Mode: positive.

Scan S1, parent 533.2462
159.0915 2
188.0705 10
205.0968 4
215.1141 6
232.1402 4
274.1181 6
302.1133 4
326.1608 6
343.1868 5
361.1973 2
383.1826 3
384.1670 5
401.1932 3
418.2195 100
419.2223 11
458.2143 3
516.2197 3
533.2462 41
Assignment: Candidate ion formulas, none certain: C22H37N4O11+ 0.63. Under C22H37N4O11+: main product ions: 418.2195 C18H32N3O8+, 384.1670 C18H26NO8+, 343.1868 C16H27N2O6+, 326.1608 C16H24NO6+, 274.1181 C14H16N3O3+, 215.1141 C8H15N4O3+, 188.0705 C11H10NO2+. Retention time: 1.0 min.

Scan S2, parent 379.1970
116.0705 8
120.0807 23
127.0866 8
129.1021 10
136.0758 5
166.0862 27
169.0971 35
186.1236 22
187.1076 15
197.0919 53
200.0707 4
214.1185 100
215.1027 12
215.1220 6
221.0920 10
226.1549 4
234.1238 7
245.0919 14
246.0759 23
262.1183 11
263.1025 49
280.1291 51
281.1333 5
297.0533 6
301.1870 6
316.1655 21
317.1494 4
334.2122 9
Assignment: [M+H]+ of C18H26N4O5; a weak lead is Val-Asn-Phe, CC(C)C(N)C(=O)NC(CC(N)=O)C(=O)NC(Cc1ccccc1)C(=O)O or something close to it. Likely class: Polypeptides. Confidence 0.52. Retention time: 2.2 min.
Structure candidates for C18H26N4O5 [M+H]+, most likely first: 29% Val-Asn-Phe, CC(C)C(N)C(=O)NC(CC(N)=O)C(=O)NC(Cc1ccccc1)C(=O)O | 71% other
Peaks: 116.0705 = C5H10NO2+ | 120.0807 = C8H10N+ | 127.0866 = C6H11N2O+ | 129.1021 = C6H13N2O+ | 136.0758 = C8H10NO+ | 166.0862 = C9H12NO2+ | 169.0971 = C8H13N2O2+ | 186.1236 = C8H16N3O2+ | 187.1076 = C8H15N2O3+ | 197.0919 = C9H13N2O3+ | 200.0707 = C12H10NO2+ | 214.1185 = C9H16N3O3+ | 215.1027 = C9H15N2O4+ | 221.0920 = C11H13N2O3+ | 226.1549 = C11H20N3O2+ | 234.1238 = C12H16N3O2+ | 245.0919 = C13H13N2O3+ | 246.0759 = C13H12NO4+ | 262.1183 = C13H16N3O3+ | 263.1025 = C13H15N2O4+ | 280.1291 = C13H18N3O4+ | 316.1655 = C17H22N3O3+ | 317.1494 = C17H21N2O4+

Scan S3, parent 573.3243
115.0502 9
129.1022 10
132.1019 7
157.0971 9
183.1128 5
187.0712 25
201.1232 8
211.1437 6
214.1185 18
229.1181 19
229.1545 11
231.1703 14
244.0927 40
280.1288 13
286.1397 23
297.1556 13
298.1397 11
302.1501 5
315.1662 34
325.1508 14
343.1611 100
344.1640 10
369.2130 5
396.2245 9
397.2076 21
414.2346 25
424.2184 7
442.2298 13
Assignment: Ion formula probably C25H45N6O9+. Confidence 0.81. Retention time: 2.4 min.
Structure candidates for C25H44N6O9 [M+H]+, most likely first: 10% CC(C)CC(N)C(=O)NC(CC(N)=O)C(=O)NC(C(=O)NC(CCC(=O)O)C(=O)NC(C(=O)O)C(C)C)C(C)C | 6% CC(C)CC(N)C(=O)NC(C(=O)NC(C(=O)NC(CCC(N)=O)C(=O)NC(CC(=O)O)C(=O)O)C(C)C)C(C)C | 84% other
Peaks: 115.0502 = C4H7N2O2+ | 129.1022 = C6H13N2O+ | 132.1019 = C6H14NO2+ | 157.0971 = C7H13N2O2+ | 183.1128 = C9H15N2O2+ | 187.0712 = C7H11N2O4+ | 201.1232 = C9H17N2O3+ | 211.1437 = C11H19N2O2+ | 214.1185 = C9H16N3O3+ | 229.1181 = C10H17N2O4+ | 229.1545 = C11H21N2O3+ | 231.1703 = C11H23N2O3+ | 244.0927 = C9H14N3O5+ | 280.1288 = C13H18N3O4+ | 286.1397 = C12H20N3O5+ | 298.1397 = C13H20N3O5+ | 302.1501 = C16H20N3O3+ | 343.1611 = C14H23N4O6+ | 397.2076 = C18H29N4O6+ | 414.2346 = C18H32N5O6+ | 424.2184 = C19H30N5O6+ | 442.2298 = C19H32N5O7+

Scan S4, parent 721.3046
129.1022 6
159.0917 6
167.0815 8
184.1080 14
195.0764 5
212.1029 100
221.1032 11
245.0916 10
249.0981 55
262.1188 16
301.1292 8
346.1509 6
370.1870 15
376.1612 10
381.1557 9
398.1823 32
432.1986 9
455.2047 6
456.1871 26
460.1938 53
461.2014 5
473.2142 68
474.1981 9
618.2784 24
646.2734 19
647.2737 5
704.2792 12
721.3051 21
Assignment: Precursor loses NH3 to 704.2792, C2H5NO2 to 646.2734. Fragments with one fitting formula: 159.0917 C10H11N2+. Candidate ion formulas, none certain: C32H45N6O13+ 0.18. Retention time: 2.3 min.

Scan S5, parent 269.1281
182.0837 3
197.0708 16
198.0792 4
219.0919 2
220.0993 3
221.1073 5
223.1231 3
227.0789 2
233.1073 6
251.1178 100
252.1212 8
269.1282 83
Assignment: [M+H]+ of C16H16N2O2; a weak lead is 5-(9H-pyrido[3,4-b]indol-1-yl)pent-2-ene-1,5-diol, OCC=CCC(O)c1nccc2c1[nH]c1ccccc12 or something close to it. Likely class: Harmala alkaloids. Confidence 0.51. Retention time: 2.6 min.
Structure candidates for C16H16N2O2 [M+H]+, most likely first: 34% 5-(9H-pyrido[3,4-b]indol-1-yl)pent-2-ene-1,5-diol, OCC=CCC(O)c1nccc2c1[nH]c1ccccc12 | 5% C=C(CO)CC(O)c1nccc2c1[nH]c1ccccc12 (in silico) | 4% [(2R,5S)-5-(9H-pyrido[3,4-b]indol-1-yl)oxolan-2-yl]methanol, OCC1CCC(c2nccc3c2[nH]c2ccccc23)O1 | 57% other
Peaks: 197.0708 = C12H9N2O+ | 221.1073 = C15H13N2+ | 233.1073 = C16H13N2+ | 251.1178 = C16H15N2O+ | 269.1282 = C16H17N2O2+ precursor

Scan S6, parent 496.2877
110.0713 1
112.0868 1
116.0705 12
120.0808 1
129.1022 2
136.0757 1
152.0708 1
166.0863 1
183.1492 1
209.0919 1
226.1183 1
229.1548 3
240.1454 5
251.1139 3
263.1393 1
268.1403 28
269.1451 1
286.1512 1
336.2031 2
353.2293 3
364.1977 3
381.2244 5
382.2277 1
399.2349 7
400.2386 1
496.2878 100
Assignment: Fragments with one fitting formula: 120.0808 C8H10N+, 116.0705 C5H10NO2+. Retention time: 2.3 min.

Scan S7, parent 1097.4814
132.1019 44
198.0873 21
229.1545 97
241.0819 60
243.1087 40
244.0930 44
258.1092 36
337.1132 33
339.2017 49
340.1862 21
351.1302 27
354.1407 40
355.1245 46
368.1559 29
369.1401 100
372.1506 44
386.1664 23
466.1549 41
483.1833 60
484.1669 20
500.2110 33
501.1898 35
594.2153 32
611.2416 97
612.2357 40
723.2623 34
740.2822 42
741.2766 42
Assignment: Fragments with one fitting formula: 132.1019 C6H14NO2+. Retention time: 2.2 min.

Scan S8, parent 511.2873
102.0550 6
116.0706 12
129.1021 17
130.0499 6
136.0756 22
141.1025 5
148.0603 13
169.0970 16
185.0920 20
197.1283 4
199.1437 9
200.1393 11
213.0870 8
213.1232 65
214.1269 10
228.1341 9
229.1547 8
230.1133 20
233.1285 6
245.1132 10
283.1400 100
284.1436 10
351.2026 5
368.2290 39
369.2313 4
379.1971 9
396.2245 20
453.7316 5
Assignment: Fragments with one fitting formula: 141.1025 C7H13N2O+, 130.0499 C5H8NO3+, 116.0706 C5H10NO2+, 102.0550 C4H8NO2+. Candidate ion formulas, none certain: C23H39N6O7+ 0.19. Retention time: 2.1 min.

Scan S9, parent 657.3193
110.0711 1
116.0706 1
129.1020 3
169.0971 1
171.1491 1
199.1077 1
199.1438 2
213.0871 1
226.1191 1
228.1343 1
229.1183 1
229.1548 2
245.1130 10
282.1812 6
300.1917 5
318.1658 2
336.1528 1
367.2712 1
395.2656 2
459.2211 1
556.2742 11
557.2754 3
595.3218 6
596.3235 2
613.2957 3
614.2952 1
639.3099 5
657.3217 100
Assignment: Ion formula probably C30H46N6NaO9+. Confidence 0.56. Retention time: 2.6 min.
Peaks: 110.0711 = C5H8N3+ | 116.0706 = C5H10NO2+ | 129.1020 = C6H13N2O+ | 169.0971 = C8H13N2O2+ | 171.1491 = C9H19N2O+ | 199.1077 = C9H15N2O3+ | 199.1438 = C10H19N2O2+ | 228.1343 = C10H18N3O3+ | 229.1548 = C11H21N2O3+ | 282.1812 = C14H24N3O3+ | 300.1917 = C14H26N3O4+ | 595.3218 = C29H44N6NaO6+ | 639.3099 = C30H44N6NaO8+ | 657.3217 = C30H46N6NaO9+ precursor

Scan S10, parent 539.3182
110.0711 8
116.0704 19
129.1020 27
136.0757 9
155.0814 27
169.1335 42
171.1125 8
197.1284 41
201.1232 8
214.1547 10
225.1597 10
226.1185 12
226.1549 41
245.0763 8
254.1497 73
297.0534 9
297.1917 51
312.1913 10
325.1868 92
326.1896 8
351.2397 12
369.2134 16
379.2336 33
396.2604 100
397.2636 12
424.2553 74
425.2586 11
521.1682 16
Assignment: Ion formula probably C23H44N6NaO7+. Another ion of the same compound would help confirm this. Confidence 0.73. Retention time: 2.1 min.
Peaks: 110.0711 = C5H8N3+ | 116.0704 = C5H10NO2+ | 129.1020 = C6H13N2O+ | 136.0757 = C8H10NO+ | 155.0814 = C7H11N2O2+ | 169.1335 = C9H17N2O+ | 171.1125 = C8H15N2O2+ | 197.1284 = C10H17N2O2+ | 201.1232 = C9H17N2O3+ | 214.1547 = C10H20N3O2+ | 225.1597 = C12H21N2O2+ | 226.1185 = C10H16N3O3+ | 226.1549 = C11H20N3O2+ | 254.1497 = C12H20N3O3+ | 312.1913 = C15H26N3O4+ | 325.1868 = C15H25N4O4+

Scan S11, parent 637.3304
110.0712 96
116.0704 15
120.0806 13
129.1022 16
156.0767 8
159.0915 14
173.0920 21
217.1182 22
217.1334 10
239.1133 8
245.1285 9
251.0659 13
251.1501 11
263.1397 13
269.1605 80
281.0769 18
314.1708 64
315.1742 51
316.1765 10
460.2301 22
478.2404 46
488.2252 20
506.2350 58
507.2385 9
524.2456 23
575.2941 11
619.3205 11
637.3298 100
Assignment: Precursor loses H2O to 619.3205. Fragments with one fitting formula: 173.0920 C7H13N2O3+, 159.0915 C10H11N2+, 156.0767 C6H10N3O2+, 120.0806 C8H10N+, 116.0704 C5H10NO2+, 110.0712 C5H8N3+. Possible markers: 110.0712 (histidine immonium). Retention time: 2.6 min.

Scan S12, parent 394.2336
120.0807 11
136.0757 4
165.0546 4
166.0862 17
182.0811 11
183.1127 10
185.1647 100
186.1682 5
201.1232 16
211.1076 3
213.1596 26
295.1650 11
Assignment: [M+H]+ of C20H31N3O5; a weak lead is Val-Leu-Tyr, CC(C)CC(NC(=O)C(N)C(C)C)C(=O)NC(Cc1ccc(O)cc1)C(=O)O or something close to it. Likely class: Polypeptides. Confidence 0.52. Retention time: 2.2 min.
Peaks: 120.0807 = C8H10N+ | 136.0757 = C8H10NO+ | 166.0862 = C9H12NO2+ | 182.0811 = C9H12NO3+ | 183.1127 = C9H15N2O2+ | 185.1647 = C10H21N2O+ | 201.1232 = C9H17N2O3+ | 213.1596 = C11H21N2O2+ | 295.1650 = C15H23N2O4+

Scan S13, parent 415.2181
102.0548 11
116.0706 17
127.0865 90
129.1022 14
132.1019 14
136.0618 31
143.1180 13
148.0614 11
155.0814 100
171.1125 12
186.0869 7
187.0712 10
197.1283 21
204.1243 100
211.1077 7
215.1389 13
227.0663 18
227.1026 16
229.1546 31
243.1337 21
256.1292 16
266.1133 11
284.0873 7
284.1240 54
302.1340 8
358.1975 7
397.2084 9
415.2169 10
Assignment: Ion C18H31N4O7+, likely [M+H]+ of C18H30N4O7; structure open. Likely class: Polypeptides. Confidence 0.98. Retention time: 1.8 min.
Peaks: 102.0548 = C4H8NO2+ | 116.0706 = C5H10NO2+ | 127.0865 = C6H11N2O+ | 129.1022 = C6H13N2O+ | 132.1019 = C6H14NO2+ | 143.1180 = C7H15N2O+ | 148.0614 = C5H10NO4+ | 155.0814 = C7H11N2O2+ | 171.1125 = C8H15N2O2+ | 186.0869 = C7H12N3O3+ | 187.0712 = C7H11N2O4+ | 197.1283 = C10H17N2O2+ | 211.1077 = C10H15N2O3+ | 215.1389 = C10H19N2O3+ | 227.0663 = C9H11N2O5+ | 227.1026 = C10H15N2O4+ | 229.1546 = C11H21N2O3+ | 243.1337 = C11H19N2O4+ | 256.1292 = C11H18N3O4+ | 266.1133 = C12H16N3O4+ | 284.0873 = C11H14N3O6+ | 284.1240 = C12H18N3O5+ | 302.1340 = C12H20N3O6+ | 358.1975 = C16H28N3O6+ | 397.2084 = C18H29N4O6+ | 415.2169 = C18H31N4O7+ precursor

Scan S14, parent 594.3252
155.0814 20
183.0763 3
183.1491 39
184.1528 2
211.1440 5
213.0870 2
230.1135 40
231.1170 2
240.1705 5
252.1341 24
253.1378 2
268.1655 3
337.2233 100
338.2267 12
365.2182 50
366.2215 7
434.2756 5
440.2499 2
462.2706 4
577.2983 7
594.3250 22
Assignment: [M+H]+ of C27H43N7O8; a weak lead is CCC(C)C(NC(=O)C1CCCN1C(=O)CNC(=O)C1CCCN1)C(=O)N1CCCC1C(=O)NC(CC(N)=O)C(=O)O or something close to it. Confidence 0.68. Retention time: 2.1 min.
Structure candidates for C27H43N7O8 [M+H]+, most likely first: 68% CCC(C)C(NC(=O)C1CCCN1C(=O)CNC(=O)C1CCCN1)C(=O)N1CCCC1C(=O)NC(CC(N)=O)C(=O)O | 4% CC(C)CC(NC(=O)C1CCCN1C(=O)CNC(=O)C1CCCN1)C(=O)N1CCCC1C(=O)NC(CC(N)=O)C(=O)O (in silico) | 28% other
Peaks: 155.0814 = C7H11N2O2+ | 183.1491 = C10H19N2O+ | 211.1440 = C11H19N2O2+ | 230.1135 = C9H16N3O4+ | 240.1705 = C12H22N3O2+ | 252.1341 = C12H18N3O3+ | 462.2706 = C23H36N5O5+ | 577.2983 = C27H41N6O8+ | 594.3250 = C27H44N7O8+ precursor

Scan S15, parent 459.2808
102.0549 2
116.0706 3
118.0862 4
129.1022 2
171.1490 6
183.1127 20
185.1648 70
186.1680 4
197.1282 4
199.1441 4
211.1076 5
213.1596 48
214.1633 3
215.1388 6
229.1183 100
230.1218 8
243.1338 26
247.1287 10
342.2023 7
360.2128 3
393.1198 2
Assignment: Ion C21H39N4O7+, likely [M+H]+ of C21H38N4O7; structure open. Confidence 0.87. Retention time: 2.6 min.
Peaks: 118.0862 = C5H12NO2+ | 171.1490 = C9H19N2O+ | 183.1127 = C9H15N2O2+ | 185.1648 = C10H21N2O+ | 211.1076 = C10H15N2O3+ | 213.1596 = C11H21N2O2+ | 215.1388 = C10H19N2O3+ | 229.1183 = C10H17N2O4+ | 243.1338 = C11H19N2O4+ | 247.1287 = C10H19N2O5+ | 342.2023 = C16H28N3O5+

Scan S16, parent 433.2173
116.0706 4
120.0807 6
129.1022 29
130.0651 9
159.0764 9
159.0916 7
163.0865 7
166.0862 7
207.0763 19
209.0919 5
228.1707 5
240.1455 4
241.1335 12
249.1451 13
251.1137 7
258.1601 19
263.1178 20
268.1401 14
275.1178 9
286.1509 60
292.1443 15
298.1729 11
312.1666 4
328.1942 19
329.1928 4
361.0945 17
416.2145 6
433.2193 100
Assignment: Ion C20H29N6O5+, likely [M+H]+ of C20H28N6O5; structure open. This scan alone may not settle the call. Confidence 0.79. Retention time: 2.0 min.
Peaks: 116.0706 = C5H10NO2+ | 120.0807 = C8H10N+ | 129.1022 = C6H13N2O+ | 130.0651 = C9H8N+ | 159.0764 = C6H11N2O3+ | 159.0916 = C10H11N2+ | 163.0865 = C9H11N2O+ | 166.0862 = C9H12NO2+ | 207.0763 = C10H11N2O3+ | 209.0919 = C10H13N2O3+ | 228.1707 = C11H22N3O2+ | 240.1455 = C10H18N5O2+ | 241.1335 = C15H17N2O+ | 251.1137 = C11H15N4O3+ | 258.1601 = C15H20N3O+ | 263.1178 = C17H15N2O+ | 268.1401 = C11H18N5O3+ | 275.1178 = C18H15N2O+ | 286.1509 = C11H20N5O4+ | 292.1443 = C18H18N3O+ | 312.1666 = C13H22N5O4+ | 329.1928 = C13H25N6O4+ | 433.2193 = C20H29N6O5+ precursor

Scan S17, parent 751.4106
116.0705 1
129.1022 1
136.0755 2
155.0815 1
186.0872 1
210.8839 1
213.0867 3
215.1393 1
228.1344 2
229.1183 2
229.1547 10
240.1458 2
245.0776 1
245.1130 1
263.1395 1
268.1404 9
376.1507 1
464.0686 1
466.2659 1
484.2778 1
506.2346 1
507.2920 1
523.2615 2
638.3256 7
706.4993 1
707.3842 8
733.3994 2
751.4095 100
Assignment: Precursor loses H2O to 733.3994. Fragments with one fitting formula: 116.0705 C5H10NO2+. Retention time: 2.4 min.

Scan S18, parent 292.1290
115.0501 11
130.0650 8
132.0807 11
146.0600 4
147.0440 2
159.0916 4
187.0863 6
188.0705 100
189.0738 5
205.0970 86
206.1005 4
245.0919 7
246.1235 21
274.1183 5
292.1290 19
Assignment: [M+H]+ of C14H17N3O4; probably NC(CO)C(=O)NC(Cc1c[nH]c2ccccc12)C(=O)O or a near isomer. Likely class: Carboxylic acids and derivatives. Confidence 0.71. Retention time: 1.6 min.
Structure candidates for C14H17N3O4 [M+H]+, most likely first: 71% NC(CO)C(=O)NC(Cc1c[nH]c2ccccc12)C(=O)O | 29% other
Peaks: 115.0501 = C4H7N2O2+ | 130.0650 = C9H8N+ | 132.0807 = C9H10N+ | 146.0600 = C9H8NO+ | 159.0916 = C10H11N2+ | 187.0863 = C11H11N2O+ | 188.0705 = C11H10NO2+ | 205.0970 = C11H13N2O2+ | 245.0919 = C13H13N2O3+ | 246.1235 = C13H16N3O2+ | 274.1183 = C14H16N3O3+ | 292.1290 = C14H18N3O4+ precursor

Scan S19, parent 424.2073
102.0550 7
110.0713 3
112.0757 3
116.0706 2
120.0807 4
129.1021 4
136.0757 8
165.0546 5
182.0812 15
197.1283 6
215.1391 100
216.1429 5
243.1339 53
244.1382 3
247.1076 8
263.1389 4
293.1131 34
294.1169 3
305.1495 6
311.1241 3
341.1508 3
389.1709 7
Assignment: [M+H]+ of C20H29N3O7; a weak lead is Ile-Tyr-Glu, CCC(C)C(N)C(=O)NC(Cc1ccc(O)cc1)C(=O)NC(CCC(=O)O)C(=O)O or something close to it. Confidence 0.51. Retention time: 1.9 min.
Peaks: 102.0550 = C4H8NO2+ | 136.0757 = C8H10NO+ | 165.0546 = C9H9O3+ | 182.0812 = C9H12NO3+ | 197.1283 = C10H17N2O2+ | 215.1391 = C10H19N2O3+ | 243.1339 = C11H19N2O4+ | 247.1076 = C13H15N2O3+ | 263.1389 = C14H19N2O3+ | 293.1131 = C14H17N2O5+ | 305.1495 = C16H21N2O4+ | 389.1709 = C20H25N2O6+

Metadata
Source: Streptomyces sp.
Instrument: Q Exactive
Extract: methanol
Method: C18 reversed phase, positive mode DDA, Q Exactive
Medium: ISP-2 agar
Time: 14 days
Material: culture extract
Data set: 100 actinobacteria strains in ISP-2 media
